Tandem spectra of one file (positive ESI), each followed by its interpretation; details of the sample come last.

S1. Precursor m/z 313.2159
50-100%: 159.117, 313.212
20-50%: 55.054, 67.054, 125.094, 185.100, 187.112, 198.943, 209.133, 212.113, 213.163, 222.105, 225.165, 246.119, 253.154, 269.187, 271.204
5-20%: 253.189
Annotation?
Fragments with one fitting formula: 159.117 C12H15+, 67.054 C5H7+, 55.054 C4H7+. Observed at 440 s.

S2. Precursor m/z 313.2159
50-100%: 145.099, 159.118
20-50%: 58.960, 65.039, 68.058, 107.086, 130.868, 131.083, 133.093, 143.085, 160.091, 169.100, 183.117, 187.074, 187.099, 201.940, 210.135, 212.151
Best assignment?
Tentatively dydrogesterone, CC(=O)C1CCC2C3C=CC4=CC(=O)CCC4(C)C3CCC12C or a related isomer (C21H28O2, [M+H]+). Much of the strong signal is not assigned to this ion. Observed at 440 s.

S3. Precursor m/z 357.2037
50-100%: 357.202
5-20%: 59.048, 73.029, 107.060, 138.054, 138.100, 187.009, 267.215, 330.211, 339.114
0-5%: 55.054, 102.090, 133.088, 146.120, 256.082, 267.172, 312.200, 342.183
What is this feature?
Ion formula probably C20H30NaO4+. This scan alone may not settle the call. Observed at 441 s.

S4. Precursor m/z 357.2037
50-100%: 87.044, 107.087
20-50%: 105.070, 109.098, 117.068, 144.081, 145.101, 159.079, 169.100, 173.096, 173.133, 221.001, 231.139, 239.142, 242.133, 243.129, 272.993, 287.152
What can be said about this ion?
Ion formula probably C20H30NaO4+. This scan alone may not settle the call. Observed at 441 s.

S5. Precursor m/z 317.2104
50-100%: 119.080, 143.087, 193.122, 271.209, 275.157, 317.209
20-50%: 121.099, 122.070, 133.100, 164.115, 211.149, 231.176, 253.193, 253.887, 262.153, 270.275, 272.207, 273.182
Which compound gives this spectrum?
Not annotated. Observed at 441 s.

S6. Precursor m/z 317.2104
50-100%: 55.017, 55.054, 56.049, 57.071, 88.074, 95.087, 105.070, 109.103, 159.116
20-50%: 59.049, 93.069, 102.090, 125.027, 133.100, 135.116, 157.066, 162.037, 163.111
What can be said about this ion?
C20H29O3+; most likely C20H28O3 as [M+H]+. No structure assigned. Observed at 441 s.

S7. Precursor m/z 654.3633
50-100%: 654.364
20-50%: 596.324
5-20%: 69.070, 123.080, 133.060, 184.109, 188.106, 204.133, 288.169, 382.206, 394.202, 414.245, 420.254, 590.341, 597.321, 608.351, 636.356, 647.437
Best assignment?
Ion formula probably C38H48N5O5+. Estimated probability 0.57. Observed at 442 s.
Fragment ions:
69.070 C5H9+
123.080 C8H11O+
184.109 C8H14N3O2+
188.106 C10H12N4+•
382.206 C26H26N2O+•
394.202 C24H28NO4+
414.245 C28H32NO2+
420.254 C27H34NO3+
596.324 C35H42N5O4+ (loss of C3H6O)
597.321 C36H43N3O5+•
636.356 C38H46N5O4+ (loss of H2O)
654.364 C38H48N5O5+ precursor
Candidates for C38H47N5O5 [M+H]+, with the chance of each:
0.15 CC(C)(C)NC(=O)C1CN(Cc2cnc3occc3c2)CCN1CC(O)CC(Cc1ccccc1)C(=O)NC1c2ccccc2CC1O
0.85 other

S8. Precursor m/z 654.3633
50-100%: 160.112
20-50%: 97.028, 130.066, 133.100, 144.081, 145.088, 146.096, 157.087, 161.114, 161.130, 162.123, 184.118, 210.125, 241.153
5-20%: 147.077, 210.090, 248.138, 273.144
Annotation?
Fragments with one fitting formula: 162.123 C6H16N3O2+, 160.112 C11H14N+, 157.087 C8H13O3+, 146.096 C10H12N+, 144.081 C10H10N+, 97.028 C5H5O2+. Observed at 442 s.

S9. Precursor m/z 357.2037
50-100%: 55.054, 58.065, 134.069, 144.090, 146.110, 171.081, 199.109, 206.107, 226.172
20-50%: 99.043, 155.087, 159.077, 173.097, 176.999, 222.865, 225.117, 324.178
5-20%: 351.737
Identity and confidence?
C20H30NaO4+; most likely C20H30O4 as [M+Na]+. No structure assigned. This scan alone may not settle the call. Estimated probability 0.71. Observed at 443 s.
Fragment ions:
55.054 C4H7+
99.043 C3H8NaO2+
146.110 C11H14+•
171.081 C12H11O+
199.109 C12H16NaO+
226.172 C17H22+•

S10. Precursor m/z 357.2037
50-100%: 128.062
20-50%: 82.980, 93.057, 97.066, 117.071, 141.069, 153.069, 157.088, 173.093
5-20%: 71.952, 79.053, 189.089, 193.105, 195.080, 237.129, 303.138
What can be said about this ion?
C20H30NaO4+; most likely C20H30O4 as [M+Na]+. No structure assigned. This scan alone may not settle the call. Estimated probability 0.71. Observed at 443 s.
Fragment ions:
97.066 C6H9O+
117.071 C9H9+
128.062 C10H8+•
173.093 C10H14NaO+
189.089 C10H14NaO2+
195.080 C14H11O+

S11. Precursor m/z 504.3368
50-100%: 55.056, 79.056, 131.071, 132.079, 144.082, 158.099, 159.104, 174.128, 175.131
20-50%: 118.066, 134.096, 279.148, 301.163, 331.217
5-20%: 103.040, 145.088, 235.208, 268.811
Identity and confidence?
Fragments with one fitting formula: 174.128 C12H16N+, 144.082 C10H10N+, 118.066 C8H8N+, 103.040 C4H7O3+. Observed at 443 s.

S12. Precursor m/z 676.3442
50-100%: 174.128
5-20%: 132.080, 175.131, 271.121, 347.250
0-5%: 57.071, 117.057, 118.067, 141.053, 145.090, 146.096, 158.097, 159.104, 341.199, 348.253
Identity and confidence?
Fragments with one fitting formula: 174.128 C12H16N+, 132.080 C9H10N+. Observed at 444 s.

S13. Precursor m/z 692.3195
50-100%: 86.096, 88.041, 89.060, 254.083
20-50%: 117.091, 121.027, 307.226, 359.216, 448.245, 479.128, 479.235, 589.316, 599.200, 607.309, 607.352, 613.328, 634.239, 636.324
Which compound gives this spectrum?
Fragments with one fitting formula: 117.091 C6H13O2+, 89.060 C4H9O2+, 86.096 C5H12N+. Observed at 444 s.

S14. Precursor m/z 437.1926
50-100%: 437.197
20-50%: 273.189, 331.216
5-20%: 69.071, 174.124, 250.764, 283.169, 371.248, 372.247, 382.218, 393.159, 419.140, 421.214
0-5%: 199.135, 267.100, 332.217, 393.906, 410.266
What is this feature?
Ion formula probably C24H30NaO6+. This scan alone may not settle the call. Much of the strong signal is not assigned to this ion. Observed at 444 s.

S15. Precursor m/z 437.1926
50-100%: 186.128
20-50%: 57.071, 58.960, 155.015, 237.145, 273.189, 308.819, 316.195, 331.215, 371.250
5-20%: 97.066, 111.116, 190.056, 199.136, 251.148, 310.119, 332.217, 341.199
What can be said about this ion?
Ion formula probably C24H30NaO6+. This scan alone may not settle the call. Much of the strong signal is not assigned to this ion. Observed at 444 s.

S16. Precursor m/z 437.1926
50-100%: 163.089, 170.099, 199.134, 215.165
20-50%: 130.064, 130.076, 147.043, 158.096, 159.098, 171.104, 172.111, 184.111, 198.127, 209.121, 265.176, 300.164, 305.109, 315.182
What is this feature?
Ion formula probably C24H30NaO6+. This scan alone may not settle the call. Much of the strong signal is not assigned to this ion. Observed at 445 s.

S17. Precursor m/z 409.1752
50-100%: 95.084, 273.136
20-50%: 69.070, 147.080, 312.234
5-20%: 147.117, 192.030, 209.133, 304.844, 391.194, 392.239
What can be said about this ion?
Ion formula probably C19H31NaO6P+. This ion alone may not settle the call. Estimated probability 0.69. Observed at 445 s.
Fragment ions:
69.070 C5H9+
147.117 C11H15+
209.133 C16H17+

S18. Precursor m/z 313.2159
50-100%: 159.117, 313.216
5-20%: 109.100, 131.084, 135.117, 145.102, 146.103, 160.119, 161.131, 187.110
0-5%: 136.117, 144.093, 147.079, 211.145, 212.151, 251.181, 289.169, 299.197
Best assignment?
C21H29O2+; most likely C21H28O2 as [M+H]+. No structure assigned. Estimated probability 0.77. Observed at 445 s.
Fragment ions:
135.117 C10H15+
145.102 C11H13+
159.117 C12H15+
313.216 C21H29O2+ precursor
Candidates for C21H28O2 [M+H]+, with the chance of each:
0.13 CC(C=CC1=C(C)CCCC1(C)C)=CC=C1COC(=O)C=C1C
0.87 other

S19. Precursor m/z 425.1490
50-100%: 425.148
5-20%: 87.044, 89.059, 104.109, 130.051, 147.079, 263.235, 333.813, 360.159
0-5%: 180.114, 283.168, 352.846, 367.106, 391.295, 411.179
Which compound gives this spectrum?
Fragments with one fitting formula: 130.051 C5H8NO3+, 89.059 C4H9O2+, 87.044 C4H7O2+. Observed at 446 s.

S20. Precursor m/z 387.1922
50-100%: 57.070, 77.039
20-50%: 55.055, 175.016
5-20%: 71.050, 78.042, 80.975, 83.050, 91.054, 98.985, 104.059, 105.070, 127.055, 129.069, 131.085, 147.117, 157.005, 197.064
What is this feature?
Ion formula probably C19H32O6P+. Estimated probability 0.55. Observed at 446 s.
Fragment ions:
55.055 C4H7+
57.070 C4H9+
71.050 C4H7O+
77.039 C6H5+
83.050 C5H7O+
91.054 C7H7+
98.985 H4O4P+
105.070 C8H9+
127.055 C10H7+
129.069 C10H9+
131.085 C10H11+
147.117 C11H15+
157.005 C6H6O3P+
175.016 C6H8O4P+

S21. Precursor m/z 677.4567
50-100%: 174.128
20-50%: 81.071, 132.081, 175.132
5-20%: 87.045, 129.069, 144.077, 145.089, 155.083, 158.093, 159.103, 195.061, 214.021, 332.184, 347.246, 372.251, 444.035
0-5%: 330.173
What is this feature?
Fragments with one fitting formula: 174.128 C12H16N+, 158.093 C6H12N3O2+, 144.077 C5H10N3O2+, 132.081 C9H10N+, 87.045 C4H7O2+, 81.071 C6H9+. Observed at 447 s.

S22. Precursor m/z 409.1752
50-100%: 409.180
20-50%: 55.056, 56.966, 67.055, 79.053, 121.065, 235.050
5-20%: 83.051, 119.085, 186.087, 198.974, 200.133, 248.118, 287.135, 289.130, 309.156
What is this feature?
Fragments with one fitting formula: 121.065 C8H9O+, 119.085 C9H11+. Observed at 447 s.

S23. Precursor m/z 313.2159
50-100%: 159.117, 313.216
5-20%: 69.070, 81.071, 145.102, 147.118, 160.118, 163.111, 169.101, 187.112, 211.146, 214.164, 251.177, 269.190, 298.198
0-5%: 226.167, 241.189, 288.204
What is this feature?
Ion formula probably C21H29O2+. Estimated probability 0.87. Observed at 448 s.
Fragment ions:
69.070 C5H9+
81.071 C6H9+
145.102 C11H13+
147.118 C11H15+
159.117 C12H15+
169.101 C13H13+
187.112 C13H15O+
269.190 C19H25O+ (loss of C2H4O)
313.216 C21H29O2+ precursor
Candidates, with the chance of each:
0.04 CC12CCC3C(CCC4=CC(=O)C5CCCC43C5)C1CCC2=O as [M+H]+
0.04 CC1CC2=CC(=O)C3CC3C2(C)C2CCC3(C)C(=O)CCC3C12 as [M+H]+
0.03 Phomopsidin, CC=C(C)C1C(C)=CC2C(O)CCC(C)C2C1C=CC=CC(=O)O as [M+H-H2O]+
0.89 other

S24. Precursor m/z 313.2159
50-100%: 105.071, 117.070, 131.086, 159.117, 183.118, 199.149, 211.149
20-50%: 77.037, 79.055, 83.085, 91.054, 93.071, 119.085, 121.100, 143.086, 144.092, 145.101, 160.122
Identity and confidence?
C21H29O2+; most likely C21H28O2 as [M+H]+. No structure assigned. Estimated probability 0.84. Observed at 448 s.
Fragment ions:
83.085 C6H11+
91.054 C7H7+
93.071 C7H9+
105.071 C8H9+
117.070 C9H9+
119.085 C9H11+
131.086 C10H11+
143.086 C11H11+
145.101 C11H13+
159.117 C12H15+
183.118 C14H15+
199.149 C15H19+
211.149 C16H19+
Candidates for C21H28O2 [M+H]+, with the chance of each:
0.16 dydrogesterone, CC(=O)C1CCC2C3C=CC4=CC(=O)CCC4(C)C3CCC12C
0.11 COC(=O)C1(C)CCCC2(C)c3ccc(C(C)C)cc3C=CC12
0.09 C#CC1(O)CCC2C3C(C)CC4=CC(=O)CCC4C3CCC21C
0.64 other

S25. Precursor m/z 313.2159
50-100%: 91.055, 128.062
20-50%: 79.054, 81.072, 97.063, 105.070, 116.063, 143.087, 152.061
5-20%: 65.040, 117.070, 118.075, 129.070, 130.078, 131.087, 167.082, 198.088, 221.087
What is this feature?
C21H29O2+; most likely C21H28O2 as [M+H]+. No structure assigned. Estimated probability 0.77. Observed at 448 s.
Fragment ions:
79.054 C6H7+
91.055 C7H7+
105.070 C8H9+
116.063 C9H8+•
117.070 C9H9+
128.062 C10H8+•
129.070 C10H9+
130.078 C10H10+•
Candidates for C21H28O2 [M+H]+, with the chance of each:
0.12 C#CC1(O)CCC2C3CCC4CC(=O)C=CC4(C)C3CCC21C
0.03 Tibolone, C#CC1(O)CCC2C3C(C)CC4=C(CCC(=O)C4)C3CCC21C
0.85 other

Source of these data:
Source: Tolypocladium inflatum
Acquired on: 6545 Q-TOF LC/MS
Preparation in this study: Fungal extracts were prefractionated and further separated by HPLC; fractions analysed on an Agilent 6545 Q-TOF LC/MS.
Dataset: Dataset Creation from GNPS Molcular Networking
